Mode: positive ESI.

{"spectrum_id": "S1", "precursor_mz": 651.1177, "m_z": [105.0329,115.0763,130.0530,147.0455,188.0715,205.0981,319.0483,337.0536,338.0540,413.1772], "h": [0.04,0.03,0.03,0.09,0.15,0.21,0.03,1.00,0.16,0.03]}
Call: Ion formula probably C26H28NaO18+. Class: Tannins. (p = 0.83). Eluted at 69 s.
Assigned peaks: 337.0536 C13H14NaO9+; 105.0329 C7H5O+

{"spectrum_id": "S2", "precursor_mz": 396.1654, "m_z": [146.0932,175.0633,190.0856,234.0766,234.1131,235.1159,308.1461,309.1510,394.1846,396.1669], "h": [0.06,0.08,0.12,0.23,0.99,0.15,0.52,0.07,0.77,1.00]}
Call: C19H26NO8+; most likely C19H25NO8 as [M+H]+. No structure assigned. Eluted at 71 s.

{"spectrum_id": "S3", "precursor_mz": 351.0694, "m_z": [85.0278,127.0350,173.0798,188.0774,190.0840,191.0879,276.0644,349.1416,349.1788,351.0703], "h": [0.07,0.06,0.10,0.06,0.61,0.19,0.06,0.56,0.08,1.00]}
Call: Low-mass fragments fit 85.0278 C4H5O2+. Eluted at 71 s.

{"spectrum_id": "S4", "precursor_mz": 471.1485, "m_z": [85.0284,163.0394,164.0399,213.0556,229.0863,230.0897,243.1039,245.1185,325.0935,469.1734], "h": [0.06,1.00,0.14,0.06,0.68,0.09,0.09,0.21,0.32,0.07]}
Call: C21H27O12+; most likely C21H26O12 as [M+H]+. No structure assigned. (p = 0.86). Eluted at 71 s.
Structure candidates for C21H26O12 [M+H]+, most likely first: CC1OC(OCC2OC(Oc3ccc4ccc(=O)oc4c3)C(O)C(O)C2O)C(O)C(O)C1O: 0.52; CC1OC(OC2C(Oc3ccc4ccc(=O)oc4c3)OC(CO)C(O)C2O)C(O)C(O)C1O: 0.04; none of these: 0.44
Assigned peaks: 325.0935 C15H17O8+ (C6H10O4 lost); 245.1185 C15H17O3+; 229.0863 C14H13O3+; 213.0556 C13H9O3+; 163.0394 C9H7O3+; 85.0284 C4H5O2+

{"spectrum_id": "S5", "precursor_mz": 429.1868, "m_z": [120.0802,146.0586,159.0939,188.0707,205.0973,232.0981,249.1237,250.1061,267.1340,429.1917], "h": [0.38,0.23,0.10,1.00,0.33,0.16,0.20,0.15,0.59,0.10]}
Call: Neutral losses: C6H10O5 to 267.1340, C6H12O6 to 249.1237. Low-mass fragments fit 120.0802 C8H10N+. Often a marker: 120.0802 (phenylalanine immonium); isomers are possible. Eluted at 74 s.

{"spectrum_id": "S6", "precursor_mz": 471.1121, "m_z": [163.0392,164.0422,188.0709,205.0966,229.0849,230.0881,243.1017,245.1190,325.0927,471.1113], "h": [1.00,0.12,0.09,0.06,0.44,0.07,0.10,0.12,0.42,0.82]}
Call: Unknown. Eluted at 75 s.

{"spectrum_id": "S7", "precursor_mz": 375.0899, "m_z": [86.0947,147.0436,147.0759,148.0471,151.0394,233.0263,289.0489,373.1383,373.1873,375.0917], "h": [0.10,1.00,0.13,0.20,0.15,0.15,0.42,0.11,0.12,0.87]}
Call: C13H20NaO11+; most likely C13H20O11 as [M+Na]+. No structure assigned. This scan alone may not settle the call. (p = 0.75). Eluted at 77 s.
Structure candidates for C13H20O11 [M+Na]+, most likely first: CC(C)(OC1OC(COC(=O)CC(=O)O)C(O)C(O)C1O)C(=O)O (in silico): 0.10; none of these: 0.90
Assigned peaks: 375.0917 C13H20NaO11+ precursor; 233.0263 C6H10NaO8+ (C7H10O3 lost); 151.0394 C8H7O3+; 147.0436 C9H7O2+

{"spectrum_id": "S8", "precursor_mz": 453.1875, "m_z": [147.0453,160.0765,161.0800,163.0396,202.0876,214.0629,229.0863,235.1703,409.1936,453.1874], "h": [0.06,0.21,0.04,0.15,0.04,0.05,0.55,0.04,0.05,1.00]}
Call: Ion formula probably C24H30NaO7+. This scan alone may not settle the call. (p = 0.79). Eluted at 78 s.
Assigned peaks: 453.1874 C24H30NaO7+ precursor; 235.1703 C15H23O2+; 229.0863 C14H13O3+; 163.0396 C9H7O3+

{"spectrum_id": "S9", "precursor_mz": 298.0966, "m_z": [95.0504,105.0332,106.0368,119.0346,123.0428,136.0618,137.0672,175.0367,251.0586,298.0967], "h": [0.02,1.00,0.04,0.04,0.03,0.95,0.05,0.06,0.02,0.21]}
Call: Likely 5'-methylthioadenosine, CSCC1OC(n2cnc3c(N)ncnc32)C(O)C1O (C11H15N5O3S, [M+H]+). (p = 0.78). Eluted at 79 s.
Structure candidates for C11H15N5O3S [M+H]+, most likely first: 5'-methylthioadenosine, CSCC1OC(n2cnc3c(N)ncnc32)C(O)C1O: 0.78; none of these: 0.22
Assigned peaks: 298.0967 C11H16N5O3S+ precursor; 136.0618 C5H6N5+ protonated adenine; 119.0346 C5H3N4+ (C6H13NO3S lost); 105.0332 C7H5O+ (C4H11N5O2S lost)

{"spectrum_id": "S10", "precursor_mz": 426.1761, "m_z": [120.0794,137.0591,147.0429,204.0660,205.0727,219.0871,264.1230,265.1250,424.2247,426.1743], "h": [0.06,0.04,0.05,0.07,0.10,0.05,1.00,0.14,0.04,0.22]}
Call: C20H28NO9+; most likely C20H27NO9 as [M+H]+. No structure assigned. (p = 0.83). Eluted at 82 s.
Assigned peaks: 426.1743 C20H28NO9+ precursor; 264.1230 C14H18NO4+ (C6H10O5 lost); 219.0871 C9H15O6+; 204.0660 C11H10NO3+; 137.0591 C8H9O2+

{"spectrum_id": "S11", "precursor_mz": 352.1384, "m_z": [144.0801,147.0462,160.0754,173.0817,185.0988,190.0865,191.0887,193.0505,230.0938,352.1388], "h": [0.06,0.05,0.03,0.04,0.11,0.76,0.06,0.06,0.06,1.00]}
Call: C17H22NO7+; most likely C17H21NO7 as [M+H]+. No structure assigned. This scan alone may not settle the call. (p = 0.88). Eluted at 83 s.
Structure candidates for C17H21NO7 [M+H]+, most likely first: Cn1c(=O)cc(COC2OC(CO)C(O)C(O)C2O)c2ccccc21 (in silico): 0.07; Cn1c(COC2OC(CO)C(O)C(O)C2O)cc(=O)c2ccccc21 (in silico): 0.06; none of these: 0.87
Assigned peaks: 352.1388 C17H22NO7+ precursor; 193.0505 C10H9O4+ (C7H13NO3 lost); 190.0865 C11H12NO2+ (C6H10O5 lost); 173.0817 C8H13O4+ (C9H9NO3 lost); 160.0754 C10H10NO+ (C7H12O6 lost); 144.0801 C10H10N+

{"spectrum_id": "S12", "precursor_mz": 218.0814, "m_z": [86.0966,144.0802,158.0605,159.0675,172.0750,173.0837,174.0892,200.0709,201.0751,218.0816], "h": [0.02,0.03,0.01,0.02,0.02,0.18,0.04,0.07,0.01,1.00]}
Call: [M+H]+ of C12H11NO3; best candidate, uncertain: 2-(1-methyl-4-oxoquinolin-2-yl)acetic acid, Cn1c(CC(=O)O)cc(=O)c2ccccc21. Class: Quinolines and derivatives. (p = 0.56). Eluted at 87 s.
Structure candidates for C12H11NO3 [M+H]+, most likely first: 2-(1-methyl-4-oxoquinolin-2-yl)acetic acid, Cn1c(CC(=O)O)cc(=O)c2ccccc21: 0.56; 2-(1-methyl-2-oxoquinolin-4-yl)acetic acid, Cn1c(=O)cc(CC(=O)O)c2ccccc21: 0.06; none of these: 0.38
Assigned peaks: 218.0816 C12H12NO3+ precursor; 200.0709 C12H10NO2+ (H2O lost); 173.0837 C11H11NO+•; 172.0750 C11H10NO+ (CH2O2 lost); 158.0605 C10H8NO+ (C2H4O2 lost); 144.0802 C10H10N+ (C2H2O3 lost)

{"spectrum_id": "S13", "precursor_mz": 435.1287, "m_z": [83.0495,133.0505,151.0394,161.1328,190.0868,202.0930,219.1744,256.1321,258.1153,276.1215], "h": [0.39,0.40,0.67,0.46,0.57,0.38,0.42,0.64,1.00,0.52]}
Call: The ion is C21H23O10+. This scan alone may not settle the call. Eluted at 93 s.

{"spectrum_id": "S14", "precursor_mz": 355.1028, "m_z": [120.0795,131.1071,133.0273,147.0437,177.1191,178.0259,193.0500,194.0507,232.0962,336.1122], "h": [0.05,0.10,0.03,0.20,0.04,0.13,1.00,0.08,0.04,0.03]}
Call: C16H19O9+; most likely C16H18O9 as [M+H]+. No structure assigned. This scan alone may not settle the call. (p = 0.81). Eluted at 94 s.
Structure candidates for C16H18O9 [M+H]+, most likely first: Scopolin, COc1cc2ccc(=O)oc2cc1OC1OC(CO)C(O)C(O)C1O: 0.20; Magnolioside, COc1cc2oc(=O)ccc2cc1OC1OC(CO)C(O)C(O)C1O: 0.05; COc1cc2ccc(OC3OC(CO)C(O)C(O)C3O)cc2oc1=O: 0.03; none of these: 0.72
Assigned peaks: 193.0500 C10H9O4+ (C6H10O5 lost); 178.0259 C9H6O4+•; 147.0437 C9H7O2+

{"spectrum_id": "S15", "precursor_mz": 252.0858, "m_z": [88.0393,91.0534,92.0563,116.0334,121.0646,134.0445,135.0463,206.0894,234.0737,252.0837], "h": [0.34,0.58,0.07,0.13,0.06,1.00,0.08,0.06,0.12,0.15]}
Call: C12H14NO5+; most likely C12H13NO5 as [M+H]+. No structure assigned. This scan alone may not settle the call. (p = 0.80). Eluted at 99 s.
Structure candidates for C12H13NO5 [M+H]+, most likely first: n-carboxyacetyl-d-phenylalanine, O=C(O)CC(=O)NC(Cc1ccccc1)C(=O)O: 0.25; none of these: 0.75
Assigned peaks: 134.0445 C4H8NO4+ (C8H6O lost); 121.0646 C8H9O+ (C4H5NO4 lost); 116.0334 C4H6NO3+ (C8H8O2 lost); 91.0534 C7H7+ (C5H7NO5 lost); 88.0393 C3H6NO2+ (C9H8O3 lost)

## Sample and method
Organism or sample type: Citrus sinensis
MS platform: maXis 4G
Preparation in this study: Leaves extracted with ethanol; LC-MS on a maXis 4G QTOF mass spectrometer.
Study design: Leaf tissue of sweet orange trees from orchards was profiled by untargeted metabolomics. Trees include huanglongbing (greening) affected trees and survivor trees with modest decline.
Material: leaf
Method: maXis 4G LC-MS
Extract: ethanol
Data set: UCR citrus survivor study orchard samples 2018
